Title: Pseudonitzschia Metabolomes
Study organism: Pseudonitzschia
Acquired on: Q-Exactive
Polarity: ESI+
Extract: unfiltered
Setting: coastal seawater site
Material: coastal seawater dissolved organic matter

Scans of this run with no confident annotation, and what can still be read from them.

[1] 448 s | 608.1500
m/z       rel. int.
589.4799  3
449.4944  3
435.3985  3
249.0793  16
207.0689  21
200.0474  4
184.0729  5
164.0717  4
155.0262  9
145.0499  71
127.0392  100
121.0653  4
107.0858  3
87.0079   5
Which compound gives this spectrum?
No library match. No confident formula. Low-mass fragments fit 145.0499 C6H9O4+, 127.0392 C6H7O3+, 87.0079 C3H3O3+.

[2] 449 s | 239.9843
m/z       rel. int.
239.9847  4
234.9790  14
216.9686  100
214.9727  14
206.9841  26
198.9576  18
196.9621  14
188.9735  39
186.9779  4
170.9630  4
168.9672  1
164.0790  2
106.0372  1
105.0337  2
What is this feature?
Likely inorganic or metal-containing ion. Estimated probability 0.80.

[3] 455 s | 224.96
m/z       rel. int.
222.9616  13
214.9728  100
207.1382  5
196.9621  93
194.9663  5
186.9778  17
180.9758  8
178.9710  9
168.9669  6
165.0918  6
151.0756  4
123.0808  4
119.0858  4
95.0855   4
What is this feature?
Likely inorganic or metal-containing ion. Estimated probability 0.80.

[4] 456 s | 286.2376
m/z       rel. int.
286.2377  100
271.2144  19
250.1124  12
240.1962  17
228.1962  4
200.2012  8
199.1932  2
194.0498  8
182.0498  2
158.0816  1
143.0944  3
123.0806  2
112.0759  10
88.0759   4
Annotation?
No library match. No confident formula. Low-mass fragments fit 158.0816 C7H12NO3+, 112.0759 C6H10NO+, 88.0759 C4H10NO+.

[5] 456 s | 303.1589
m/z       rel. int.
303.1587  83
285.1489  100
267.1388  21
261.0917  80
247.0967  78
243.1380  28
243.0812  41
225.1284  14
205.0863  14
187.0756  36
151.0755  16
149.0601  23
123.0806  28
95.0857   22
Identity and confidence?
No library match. No confident formula. Low-mass fragments fit 123.0806 C8H11O+, 95.0857 C7H11+.

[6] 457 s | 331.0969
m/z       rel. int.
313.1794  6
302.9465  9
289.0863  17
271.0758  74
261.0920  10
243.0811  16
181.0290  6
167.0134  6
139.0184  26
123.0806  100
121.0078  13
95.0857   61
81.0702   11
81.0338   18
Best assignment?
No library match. No confident formula. Low-mass fragments fit 123.0806 C8H11O+, 95.0857 C7H11+, 81.0702 C6H9+, 81.0338 C5H5O+.

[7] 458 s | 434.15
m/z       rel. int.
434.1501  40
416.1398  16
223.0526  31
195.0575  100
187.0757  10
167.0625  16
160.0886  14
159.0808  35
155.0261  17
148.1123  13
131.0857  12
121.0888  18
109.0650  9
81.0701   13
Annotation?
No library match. No confident formula. Low-mass fragments fit 148.1123 C10H14N+, 131.0857 C10H11+, 109.0650 C7H9O+, 81.0701 C6H9+.

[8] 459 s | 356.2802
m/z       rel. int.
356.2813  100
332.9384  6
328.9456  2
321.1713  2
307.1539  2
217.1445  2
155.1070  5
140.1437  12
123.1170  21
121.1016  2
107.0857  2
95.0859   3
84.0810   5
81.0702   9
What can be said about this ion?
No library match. No confident formula. Low-mass fragments fit 155.1070 C9H15O2+, 140.1437 C9H18N+, 123.1170 C9H15+, 121.1016 C9H13+, 107.0857 C8H11+, 95.0859 C7H11+, 84.0810 C5H10N+, 81.0702 C6H9+.

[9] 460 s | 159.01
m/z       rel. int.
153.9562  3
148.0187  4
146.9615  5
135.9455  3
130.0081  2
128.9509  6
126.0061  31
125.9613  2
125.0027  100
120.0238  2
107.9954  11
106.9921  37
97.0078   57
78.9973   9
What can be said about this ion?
Reads as calcium adduct ion (CaC6H5N3+). Estimated probability 0.62.

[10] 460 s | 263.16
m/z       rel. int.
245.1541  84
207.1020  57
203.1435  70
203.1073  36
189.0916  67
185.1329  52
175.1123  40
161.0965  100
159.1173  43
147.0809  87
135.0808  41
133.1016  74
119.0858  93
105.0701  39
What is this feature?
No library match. No confident formula. Low-mass fragments fit 159.1173 C12H15+, 133.1016 C10H13+.

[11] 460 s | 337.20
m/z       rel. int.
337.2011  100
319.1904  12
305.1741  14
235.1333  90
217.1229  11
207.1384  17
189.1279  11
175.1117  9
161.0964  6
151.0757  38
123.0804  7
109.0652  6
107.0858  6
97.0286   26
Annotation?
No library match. No confident formula. Low-mass fragments fit 151.0757 C9H11O2+, 123.0804 C8H11O+, 109.0652 C7H9O+, 107.0858 C8H11+, 97.0286 C5H5O2+.

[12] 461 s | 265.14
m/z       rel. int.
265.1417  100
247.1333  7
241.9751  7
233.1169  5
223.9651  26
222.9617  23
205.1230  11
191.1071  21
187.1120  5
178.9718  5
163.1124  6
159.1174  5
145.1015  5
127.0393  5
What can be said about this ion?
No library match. No confident formula. Low-mass fragments fit 127.0393 C6H7O3+.

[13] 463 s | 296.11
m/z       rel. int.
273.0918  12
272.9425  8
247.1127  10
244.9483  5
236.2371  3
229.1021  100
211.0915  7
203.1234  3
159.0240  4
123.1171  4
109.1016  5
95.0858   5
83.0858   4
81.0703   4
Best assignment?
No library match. No confident formula. Low-mass fragments fit 109.1016 C8H13+.

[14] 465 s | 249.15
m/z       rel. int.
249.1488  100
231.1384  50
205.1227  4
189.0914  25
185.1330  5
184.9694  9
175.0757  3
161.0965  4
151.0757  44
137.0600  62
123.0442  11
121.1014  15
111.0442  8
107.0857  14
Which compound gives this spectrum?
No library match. No confident formula. Low-mass fragments fit 151.0757 C9H11O2+, 137.0600 C8H9O2+, 123.0442 C7H7O2+, 121.1014 C9H13+, 111.0442 C6H7O2+, 107.0857 C8H11+.

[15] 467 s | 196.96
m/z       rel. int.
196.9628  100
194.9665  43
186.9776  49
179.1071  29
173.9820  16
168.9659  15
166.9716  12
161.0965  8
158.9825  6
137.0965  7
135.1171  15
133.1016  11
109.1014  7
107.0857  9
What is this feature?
Likely inorganic or metal-containing ion. A better scan would help confirm this. Estimated probability 0.78.

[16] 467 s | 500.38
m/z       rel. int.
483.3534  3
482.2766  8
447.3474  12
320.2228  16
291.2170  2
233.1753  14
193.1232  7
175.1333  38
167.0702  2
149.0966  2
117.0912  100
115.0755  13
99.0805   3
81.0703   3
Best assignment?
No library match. No confident formula. Low-mass fragments fit 117.0912 C6H13O2+, 115.0755 C6H11O2+.

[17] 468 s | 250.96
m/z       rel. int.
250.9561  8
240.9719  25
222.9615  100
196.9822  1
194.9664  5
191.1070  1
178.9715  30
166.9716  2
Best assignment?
Likely inorganic or metal-containing ion. Estimated probability 0.80.

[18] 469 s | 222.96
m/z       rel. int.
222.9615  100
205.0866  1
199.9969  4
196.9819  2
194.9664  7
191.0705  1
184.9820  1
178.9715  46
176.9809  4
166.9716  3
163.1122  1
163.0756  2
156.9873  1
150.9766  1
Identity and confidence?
Likely inorganic or metal-containing ion. Estimated probability 0.80.

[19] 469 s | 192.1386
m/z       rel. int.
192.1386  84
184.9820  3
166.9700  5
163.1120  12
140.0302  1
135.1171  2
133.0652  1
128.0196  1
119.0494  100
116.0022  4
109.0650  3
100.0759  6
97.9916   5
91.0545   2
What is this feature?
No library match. No confident formula. Low-mass fragments fit 163.1120 C11H15O+, 100.0759 C5H10NO+.

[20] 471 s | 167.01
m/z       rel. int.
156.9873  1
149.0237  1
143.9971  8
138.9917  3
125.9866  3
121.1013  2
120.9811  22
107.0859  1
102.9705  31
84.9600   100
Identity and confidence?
Reads as calcium adduct ion (CaC3H8N2O2Na+). Estimated probability 0.86.

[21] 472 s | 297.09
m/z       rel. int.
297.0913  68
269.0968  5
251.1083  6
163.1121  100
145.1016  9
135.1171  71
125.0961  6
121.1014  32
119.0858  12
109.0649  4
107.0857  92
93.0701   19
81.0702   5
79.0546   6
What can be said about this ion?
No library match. No confident formula. Low-mass fragments fit 163.1121 C11H15O+, 145.1016 C11H13+, 135.1171 C10H15+, 125.0961 C8H13O+, 121.1014 C9H13+, 119.0858 C9H11+, 107.0857 C8H11+, 93.0701 C7H9+, 81.0702 C6H9+, 79.0546 C6H7+.

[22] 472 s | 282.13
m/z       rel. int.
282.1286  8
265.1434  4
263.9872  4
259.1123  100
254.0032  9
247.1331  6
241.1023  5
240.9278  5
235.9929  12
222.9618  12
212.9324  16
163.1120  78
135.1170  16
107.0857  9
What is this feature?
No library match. No confident formula. Low-mass fragments fit 107.0857 C8H11+.

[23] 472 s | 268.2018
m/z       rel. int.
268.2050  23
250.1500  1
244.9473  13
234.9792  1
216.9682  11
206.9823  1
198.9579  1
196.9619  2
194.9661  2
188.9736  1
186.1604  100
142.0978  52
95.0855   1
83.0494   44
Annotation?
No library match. No confident formula. Low-mass fragments fit 142.0978 C6H12N3O+, 83.0494 C5H7O+.

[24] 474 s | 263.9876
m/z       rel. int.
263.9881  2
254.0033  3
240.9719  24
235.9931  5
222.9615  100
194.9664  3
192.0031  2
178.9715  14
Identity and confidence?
Likely inorganic or metal-containing ion. Estimated probability 0.80.

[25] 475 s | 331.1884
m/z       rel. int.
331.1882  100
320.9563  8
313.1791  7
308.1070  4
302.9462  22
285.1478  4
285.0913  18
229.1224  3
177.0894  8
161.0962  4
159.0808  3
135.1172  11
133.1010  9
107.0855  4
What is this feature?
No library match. No confident formula. Low-mass fragments fit 135.1172 C10H15+, 133.1010 C10H13+, 107.0855 C8H11+.

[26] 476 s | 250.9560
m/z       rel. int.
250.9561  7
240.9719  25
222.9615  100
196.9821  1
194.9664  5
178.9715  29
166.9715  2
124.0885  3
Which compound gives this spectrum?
Likely inorganic or metal-containing ion. Estimated probability 0.80.

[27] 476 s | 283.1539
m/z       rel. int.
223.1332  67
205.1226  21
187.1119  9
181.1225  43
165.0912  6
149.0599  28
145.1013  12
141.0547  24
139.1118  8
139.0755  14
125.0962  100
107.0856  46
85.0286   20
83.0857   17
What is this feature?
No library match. No confident formula. Low-mass fragments fit 165.0912 C10H13O2+, 145.1013 C11H13+, 141.0547 C7H9O3+, 139.1118 C9H15O+, 125.0962 C8H13O+, 107.0856 C8H11+, 85.0286 C4H5O2+, 83.0857 C6H11+.

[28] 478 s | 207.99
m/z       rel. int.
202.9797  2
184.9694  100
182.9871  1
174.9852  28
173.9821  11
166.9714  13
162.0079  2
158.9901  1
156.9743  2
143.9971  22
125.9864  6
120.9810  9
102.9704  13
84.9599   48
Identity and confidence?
Likely inorganic or metal-containing ion. Estimated probability 0.80.

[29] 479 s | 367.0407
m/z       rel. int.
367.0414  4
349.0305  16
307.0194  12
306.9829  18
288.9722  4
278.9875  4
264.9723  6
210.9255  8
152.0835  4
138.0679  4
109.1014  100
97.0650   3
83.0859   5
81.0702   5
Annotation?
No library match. No confident formula. Low-mass fragments fit 109.1014 C8H13+, 81.0702 C6H9+.
